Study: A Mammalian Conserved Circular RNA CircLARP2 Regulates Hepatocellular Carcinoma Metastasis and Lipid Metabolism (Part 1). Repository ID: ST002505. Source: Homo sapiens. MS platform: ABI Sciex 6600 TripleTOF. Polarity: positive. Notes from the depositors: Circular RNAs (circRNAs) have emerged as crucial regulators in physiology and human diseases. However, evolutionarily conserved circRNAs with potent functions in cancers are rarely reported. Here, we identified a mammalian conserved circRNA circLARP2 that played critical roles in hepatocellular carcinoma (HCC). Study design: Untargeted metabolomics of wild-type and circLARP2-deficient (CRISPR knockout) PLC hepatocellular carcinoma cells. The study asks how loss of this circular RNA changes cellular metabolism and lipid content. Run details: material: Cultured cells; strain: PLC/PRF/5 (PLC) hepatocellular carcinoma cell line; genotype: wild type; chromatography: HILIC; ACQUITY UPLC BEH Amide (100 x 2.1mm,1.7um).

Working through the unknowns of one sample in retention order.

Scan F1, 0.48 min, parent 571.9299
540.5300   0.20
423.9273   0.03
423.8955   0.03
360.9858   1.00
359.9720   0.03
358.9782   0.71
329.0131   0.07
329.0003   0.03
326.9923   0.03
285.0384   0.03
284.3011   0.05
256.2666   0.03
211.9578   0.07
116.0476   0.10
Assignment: Reads as inorganic or metal-containing ion.

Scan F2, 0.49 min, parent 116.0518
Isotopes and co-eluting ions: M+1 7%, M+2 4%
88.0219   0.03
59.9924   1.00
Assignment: Tentative composition C5H10NS+. Some main peaks are unassigned, so the spectrum may be mixed.

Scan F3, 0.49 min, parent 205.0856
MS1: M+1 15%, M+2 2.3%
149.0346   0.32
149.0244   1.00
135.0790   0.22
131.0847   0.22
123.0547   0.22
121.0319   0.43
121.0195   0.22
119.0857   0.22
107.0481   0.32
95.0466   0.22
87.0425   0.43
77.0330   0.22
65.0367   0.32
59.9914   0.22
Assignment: Tentative composition C12H13O3+. Some main peaks are unassigned, so the spectrum may be mixed.

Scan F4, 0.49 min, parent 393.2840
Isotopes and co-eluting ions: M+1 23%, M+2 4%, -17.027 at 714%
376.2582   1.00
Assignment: Tentatively CC(C)(C)C(=O)Nc1cc(NC(=O)C(C)(C)C)cc(NC(=O)C(C)(C)C)c1 (C21H33N3O3, [M+NH4]+). Likely class: Benzene and substituted derivatives.
Peak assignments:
  m/z 376.2582 C21H34N3O3+ (NH3 lost)
Candidates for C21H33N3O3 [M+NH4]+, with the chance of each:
  CC(C)(C)C(=O)Nc1cc(NC(=O)C(C)(C)C)cc(NC(=O)C(C)(C)C)c1 60%
  something else 40%

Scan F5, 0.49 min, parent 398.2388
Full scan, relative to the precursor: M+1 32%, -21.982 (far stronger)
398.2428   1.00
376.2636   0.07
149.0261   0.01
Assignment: Tentative composition C21H33N3NaO3+. This ion alone may not settle the call.

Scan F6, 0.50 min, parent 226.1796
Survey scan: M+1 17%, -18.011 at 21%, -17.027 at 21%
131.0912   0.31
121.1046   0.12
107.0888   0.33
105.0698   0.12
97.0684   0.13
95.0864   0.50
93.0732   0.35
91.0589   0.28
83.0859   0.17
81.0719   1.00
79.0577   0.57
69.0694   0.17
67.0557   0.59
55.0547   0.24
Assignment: Ion formula C13H24NO2+; adduct and structure open. This ion alone may not settle the call. Some main peaks are unassigned, so the spectrum may be mixed.

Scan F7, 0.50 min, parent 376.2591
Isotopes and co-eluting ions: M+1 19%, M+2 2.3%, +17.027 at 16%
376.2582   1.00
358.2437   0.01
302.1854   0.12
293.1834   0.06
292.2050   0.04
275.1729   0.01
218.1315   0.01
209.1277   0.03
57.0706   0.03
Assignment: Likely CC(C)(C)C(=O)Nc1cc(NC(=O)C(C)(C)C)cc(NC(=O)C(C)(C)C)c1 (C21H33N3O3, [M+H]+). Likely class: Benzene and substituted derivatives.
Peak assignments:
  m/z 376.2582 precursor
  m/z 302.1854 C17H24N3O2+ (C4H10O lost)
  m/z 293.1834 C16H25N2O3+ (C5H9N lost)
  m/z 275.1729 C16H23N2O2+ from *c1cc(NC(=O)C(C)(C)C)cc(NC(=O)C(C)(C)C)c1
  m/z 209.1277 C11H17N2O2+
  m/z 57.0706 C4H9+ from *C(C)(C)C
Candidates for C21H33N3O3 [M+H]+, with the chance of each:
  CC(C)(C)C(=O)Nc1cc(NC(=O)C(C)(C)C)cc(NC(=O)C(C)(C)C)c1 76%
  something else 24%

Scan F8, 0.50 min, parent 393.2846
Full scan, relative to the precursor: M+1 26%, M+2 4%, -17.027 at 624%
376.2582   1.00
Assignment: Tentative composition C21H37N4O3+.
Peak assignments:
  m/z 376.2582 C21H34N3O3+ (NH3 lost)
Candidates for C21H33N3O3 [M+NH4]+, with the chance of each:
  CC(C)(C)C(=O)Nc1cc(NC(=O)C(C)(C)C)cc(NC(=O)C(C)(C)C)c1 50%
  something else 50%

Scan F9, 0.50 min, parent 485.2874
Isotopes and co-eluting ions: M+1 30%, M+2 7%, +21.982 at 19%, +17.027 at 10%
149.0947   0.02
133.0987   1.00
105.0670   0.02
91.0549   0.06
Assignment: Tentative composition C29H41O6+. This ion alone may not settle the call. Some main peaks are unassigned, so the spectrum may be mixed.

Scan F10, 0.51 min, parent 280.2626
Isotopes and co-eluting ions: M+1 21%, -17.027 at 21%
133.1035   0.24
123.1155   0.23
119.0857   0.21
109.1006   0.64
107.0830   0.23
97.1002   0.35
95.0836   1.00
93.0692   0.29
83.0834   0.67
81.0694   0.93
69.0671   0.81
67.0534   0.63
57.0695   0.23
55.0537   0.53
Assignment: Ion formula C18H34NO+; adduct and structure open. Likely class: Fatty Acyls.
Peak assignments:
  m/z 123.1155 C9H15+
  m/z 119.0857 C9H11+
  m/z 109.1006 C8H13+
  m/z 97.1002 C7H13+
  m/z 93.0692 C7H9+
  m/z 81.0694 C6H9+
  m/z 67.0534 C5H7+
  m/z 57.0695 C4H9+
  m/z 55.0537 C4H7+

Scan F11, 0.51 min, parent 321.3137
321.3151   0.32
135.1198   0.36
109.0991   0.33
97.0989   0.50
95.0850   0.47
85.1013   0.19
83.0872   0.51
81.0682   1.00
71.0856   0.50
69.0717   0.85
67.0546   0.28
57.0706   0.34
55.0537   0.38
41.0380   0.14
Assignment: Ion formula C22H41O+; adduct and structure open. This ion alone may not settle the call. Some main peaks are unassigned, so the spectrum may be mixed.

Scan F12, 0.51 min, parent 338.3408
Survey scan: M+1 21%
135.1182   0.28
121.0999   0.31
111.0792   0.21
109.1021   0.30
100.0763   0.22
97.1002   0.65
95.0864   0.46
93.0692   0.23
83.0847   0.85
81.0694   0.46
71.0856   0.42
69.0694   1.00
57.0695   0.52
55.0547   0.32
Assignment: Ion C22H44NO+, likely [M+H]+ of C22H43NO; structure open. Likely class: Fatty Acyls.
Peak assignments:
  m/z 121.0999 C9H13+
  m/z 111.0792 C7H11O+
  m/z 109.1021 C8H13+
  m/z 100.0763 C5H10NO+
  m/z 97.1002 C7H13+
  m/z 95.0864 C7H11+
  m/z 93.0692 C7H9+
  m/z 83.0847 C6H11+
  m/z 81.0694 C6H9+
  m/z 71.0856 C5H11+
  m/z 69.0694 C5H9+
  m/z 57.0695 C4H9+
  m/z 55.0547 C4H7+

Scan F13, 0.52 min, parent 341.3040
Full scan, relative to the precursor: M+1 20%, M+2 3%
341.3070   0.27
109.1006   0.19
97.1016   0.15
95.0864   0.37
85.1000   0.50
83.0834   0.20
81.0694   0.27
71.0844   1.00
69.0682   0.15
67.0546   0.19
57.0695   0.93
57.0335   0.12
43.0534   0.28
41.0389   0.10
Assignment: Tentatively the lipid MG 18:0 (C21H42O4, [M+H-H2O]+).
Peak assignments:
  m/z 341.3070 precursor
  m/z 109.1006 C8H13+
  m/z 97.1016 C7H13+
  m/z 95.0864 C7H11+
  m/z 85.1000 C6H13+
  m/z 81.0694 C6H9+
  m/z 71.0844 C5H11+
  m/z 67.0546 C5H7+
  m/z 57.0695 C4H9+
  m/z 57.0335 C3H5O+
  m/z 43.0534 C3H7+
  m/z 41.0389 C3H5+

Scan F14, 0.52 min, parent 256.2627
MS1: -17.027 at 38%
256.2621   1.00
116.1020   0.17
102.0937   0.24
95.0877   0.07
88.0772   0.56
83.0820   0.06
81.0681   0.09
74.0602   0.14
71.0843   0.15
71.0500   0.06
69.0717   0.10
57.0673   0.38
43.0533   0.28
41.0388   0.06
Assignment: Tentative composition C16H34NO+. This ion alone may not settle the call.

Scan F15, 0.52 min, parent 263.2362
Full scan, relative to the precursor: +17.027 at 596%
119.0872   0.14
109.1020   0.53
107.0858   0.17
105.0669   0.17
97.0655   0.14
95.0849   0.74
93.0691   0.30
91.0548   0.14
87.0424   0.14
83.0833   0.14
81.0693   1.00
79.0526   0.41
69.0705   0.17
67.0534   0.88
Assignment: Ion formula C18H31O+; adduct and structure open. Likely class: Fatty Acyls.
Peak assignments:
  m/z 109.1020 C8H13+
  m/z 107.0858 C8H11+
  m/z 97.0655 C6H9O+
  m/z 95.0849 C7H11+
  m/z 93.0691 C7H9+
  m/z 91.0548 C7H7+
  m/z 81.0693 C6H9+
  m/z 79.0526 C6H7+
  m/z 69.0705 C5H9+
  m/z 67.0534 C5H7+

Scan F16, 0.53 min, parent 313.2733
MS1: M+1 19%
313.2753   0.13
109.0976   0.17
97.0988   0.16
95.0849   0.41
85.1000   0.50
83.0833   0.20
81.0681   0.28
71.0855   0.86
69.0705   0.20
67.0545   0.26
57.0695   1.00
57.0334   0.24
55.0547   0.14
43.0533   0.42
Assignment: Likely the lipid MG 16:0 (C19H38O4, [M+H-H2O]+).
Peak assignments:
  m/z 313.2753 precursor
  m/z 95.0849 C7H11+
  m/z 85.1000 C6H13+
  m/z 71.0855 C5H11+
  m/z 69.0705 C5H9+
  m/z 67.0545 C5H7+
  m/z 57.0695 C4H9+
  m/z 57.0334 C3H5O+
  m/z 55.0547 C4H7+
  m/z 43.0533 C3H7+

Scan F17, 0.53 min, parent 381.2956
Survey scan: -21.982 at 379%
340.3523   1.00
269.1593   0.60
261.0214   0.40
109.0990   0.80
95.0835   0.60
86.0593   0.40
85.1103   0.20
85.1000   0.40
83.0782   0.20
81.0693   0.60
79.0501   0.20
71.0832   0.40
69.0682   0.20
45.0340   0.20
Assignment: Ion formula C21H42NaO4+; adduct and structure open. This ion alone may not settle the call. Some main peaks are unassigned, so the spectrum may be mixed.

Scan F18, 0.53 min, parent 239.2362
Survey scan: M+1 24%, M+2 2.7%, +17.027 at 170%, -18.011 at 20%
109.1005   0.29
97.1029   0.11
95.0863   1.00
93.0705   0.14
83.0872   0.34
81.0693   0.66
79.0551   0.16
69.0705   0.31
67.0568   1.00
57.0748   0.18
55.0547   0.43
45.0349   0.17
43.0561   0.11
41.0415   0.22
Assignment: Ion formula C16H31O+; adduct and structure open. This scan alone may not settle the call.
Peak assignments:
  m/z 109.1005 C8H13+
  m/z 95.0863 C7H11+
  m/z 93.0705 C7H9+
  m/z 81.0693 C6H9+
  m/z 79.0551 C6H7+
  m/z 69.0705 C5H9+
  m/z 55.0547 C4H7+

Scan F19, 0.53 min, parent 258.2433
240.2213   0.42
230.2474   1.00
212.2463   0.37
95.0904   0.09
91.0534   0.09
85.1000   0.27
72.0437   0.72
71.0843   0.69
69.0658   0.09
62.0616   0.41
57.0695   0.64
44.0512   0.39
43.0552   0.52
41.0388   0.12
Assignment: Tentative composition C15H32NO2+. This scan alone may not settle the call.
Peak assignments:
  m/z 230.2474 C14H32NO+ (CO lost)
  m/z 91.0534 C7H7+
  m/z 85.1000 C6H13+
  m/z 72.0437 C3H6NO+
  m/z 71.0843 C5H11+
  m/z 57.0695 C4H9+
  m/z 43.0552 C3H7+
  m/z 41.0388 C3H5+

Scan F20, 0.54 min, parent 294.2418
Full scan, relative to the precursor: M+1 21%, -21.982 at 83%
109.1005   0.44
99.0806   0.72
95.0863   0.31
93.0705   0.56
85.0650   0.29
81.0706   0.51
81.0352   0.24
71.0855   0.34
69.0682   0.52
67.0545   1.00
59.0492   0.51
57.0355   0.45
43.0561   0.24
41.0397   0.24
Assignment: Ion C16H33NNaO2+, likely [M+Na]+ of C16H33NO2; structure open. This ion alone may not settle the call.
Peak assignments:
  m/z 109.1005 C8H13+
  m/z 99.0806 C6H11O+
  m/z 95.0863 C7H11+
  m/z 93.0705 C7H9+
  m/z 85.0650 C5H9O+
  m/z 81.0706 C6H9+
  m/z 71.0855 C5H11+
  m/z 67.0545 C5H7+
  m/z 59.0492 C3H7O+
  m/z 41.0397 C3H5+

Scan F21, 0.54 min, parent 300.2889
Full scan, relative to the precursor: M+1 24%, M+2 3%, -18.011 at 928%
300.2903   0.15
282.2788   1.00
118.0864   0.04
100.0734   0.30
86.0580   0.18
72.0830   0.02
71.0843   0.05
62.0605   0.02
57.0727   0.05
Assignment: Tentatively the lipid SPB 18:1;O2 (C18H37NO2, [M+H]+).
Peak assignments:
  m/z 300.2903 precursor
  m/z 282.2788 C18H36NO+ (H2O lost)
  m/z 71.0843 C5H11+

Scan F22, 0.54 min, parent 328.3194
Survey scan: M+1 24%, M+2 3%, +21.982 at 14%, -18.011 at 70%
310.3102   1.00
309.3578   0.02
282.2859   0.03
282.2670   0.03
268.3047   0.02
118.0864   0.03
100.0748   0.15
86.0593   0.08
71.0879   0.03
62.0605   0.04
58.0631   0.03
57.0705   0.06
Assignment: Ion C20H42NO2+, likely [M+H]+ of C20H41NO2; structure open.
Peak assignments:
  m/z 310.3102 C20H40NO+ (H2O lost)
  m/z 100.0748 C5H10NO+
  m/z 86.0593 C4H8NO+
  m/z 62.0605 C2H8NO+
  m/z 57.0705 C4H9+

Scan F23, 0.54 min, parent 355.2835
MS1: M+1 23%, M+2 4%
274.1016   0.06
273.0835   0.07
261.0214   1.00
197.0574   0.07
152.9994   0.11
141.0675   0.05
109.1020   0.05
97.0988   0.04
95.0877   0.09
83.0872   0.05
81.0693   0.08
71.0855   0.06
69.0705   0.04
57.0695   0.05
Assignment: Tentative composition C21H39O4+. This ion alone may not settle the call. Some main peaks are unassigned, so the spectrum may be mixed.

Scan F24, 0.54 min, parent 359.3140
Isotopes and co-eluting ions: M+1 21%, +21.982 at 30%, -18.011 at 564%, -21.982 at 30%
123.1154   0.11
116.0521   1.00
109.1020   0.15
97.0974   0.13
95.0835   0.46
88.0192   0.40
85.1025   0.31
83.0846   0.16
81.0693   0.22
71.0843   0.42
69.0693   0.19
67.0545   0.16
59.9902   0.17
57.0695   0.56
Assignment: Ion formula C21H43O4+; adduct and structure open.

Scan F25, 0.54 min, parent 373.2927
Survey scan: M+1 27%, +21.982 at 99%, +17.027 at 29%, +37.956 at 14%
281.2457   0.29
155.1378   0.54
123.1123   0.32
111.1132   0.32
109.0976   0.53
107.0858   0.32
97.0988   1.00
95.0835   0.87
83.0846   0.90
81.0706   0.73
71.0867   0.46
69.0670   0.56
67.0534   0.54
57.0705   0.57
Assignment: Ion formula C21H41O5+; adduct and structure open. This scan alone may not settle the call. Some main peaks are unassigned, so the spectrum may be mixed.

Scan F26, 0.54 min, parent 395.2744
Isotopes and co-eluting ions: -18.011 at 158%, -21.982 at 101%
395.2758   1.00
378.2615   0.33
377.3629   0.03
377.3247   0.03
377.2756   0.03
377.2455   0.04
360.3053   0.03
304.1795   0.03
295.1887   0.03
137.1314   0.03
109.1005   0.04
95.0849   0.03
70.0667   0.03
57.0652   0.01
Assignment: Ion formula C21H40NaO5+; adduct and structure open. This ion alone may not settle the call.

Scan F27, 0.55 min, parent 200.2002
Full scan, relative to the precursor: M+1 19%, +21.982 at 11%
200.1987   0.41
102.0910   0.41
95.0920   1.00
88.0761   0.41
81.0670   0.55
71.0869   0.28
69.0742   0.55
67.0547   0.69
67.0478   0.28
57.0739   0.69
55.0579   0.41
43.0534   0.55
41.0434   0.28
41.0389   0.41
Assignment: Ion formula C12H26NO+; adduct and structure open. This scan alone may not settle the call. Some main peaks are unassigned, so the spectrum may be mixed.

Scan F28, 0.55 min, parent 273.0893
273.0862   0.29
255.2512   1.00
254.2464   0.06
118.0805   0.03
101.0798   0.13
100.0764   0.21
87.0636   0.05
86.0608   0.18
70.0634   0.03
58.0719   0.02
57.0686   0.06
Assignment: Small ions: 100.0764 C5H10NO+, 86.0608 C4H8NO+, 57.0686 C4H9+. The spectrum may be mixed.

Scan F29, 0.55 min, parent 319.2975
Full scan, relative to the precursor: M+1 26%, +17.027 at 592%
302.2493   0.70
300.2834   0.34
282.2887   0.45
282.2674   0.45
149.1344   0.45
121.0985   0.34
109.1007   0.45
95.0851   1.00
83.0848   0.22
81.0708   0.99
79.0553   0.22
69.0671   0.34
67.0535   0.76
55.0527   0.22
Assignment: Small ions: 109.1007 C8H13+, 95.0851 C7H11+, 83.0848 C6H11+, 81.0708 C6H9+, 79.0553 C6H7+, 55.0527 C4H7+.
